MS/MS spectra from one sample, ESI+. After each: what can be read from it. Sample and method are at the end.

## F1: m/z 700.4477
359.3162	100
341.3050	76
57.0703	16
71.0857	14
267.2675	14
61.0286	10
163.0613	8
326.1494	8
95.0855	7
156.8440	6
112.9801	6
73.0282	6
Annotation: Tentative composition C33H66NO14+. Retention 1136 s.
Peaks: m/z 359.3162 C21H43O4+; m/z 341.3050 C21H41O3+; m/z 163.0613 C6H11O5+; m/z 95.0855 C7H11+; m/z 73.0282 C3H5O2+; m/z 71.0857 C5H11+; m/z 61.0286 C2H5O2+; m/z 57.0703 C4H9+

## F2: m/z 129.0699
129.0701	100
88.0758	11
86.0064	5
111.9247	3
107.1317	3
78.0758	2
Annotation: Tentative composition C10H9+. This scan alone may not settle the call. Retention 1143 s.

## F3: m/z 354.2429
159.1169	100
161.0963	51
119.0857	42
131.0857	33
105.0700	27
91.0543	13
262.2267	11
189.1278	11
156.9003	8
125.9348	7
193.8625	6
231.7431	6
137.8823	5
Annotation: Likely formula C23H28O2 ([M+NH4]+, ion C23H32NO2+). Estimated probability 0.71. Retention 1137 s.
Peaks: m/z 189.1278 C13H17O+; m/z 161.0963 C11H13O+; m/z 159.1169 C12H15+; m/z 131.0857 C10H11+; m/z 119.0857 C9H11+; m/z 105.0700 C8H9+; m/z 91.0543 C7H7+

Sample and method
Organism or sample type: Camellia sinensis
MS platform: Thermo Q-Exactive Focus
This injection: material: dark tea leaves; treatment: Hezhou rice pudding tea; factory: Guangxi Hezhou Tianzhou Tea Industry Co. Ltd; time: 1 years storage
Dataset: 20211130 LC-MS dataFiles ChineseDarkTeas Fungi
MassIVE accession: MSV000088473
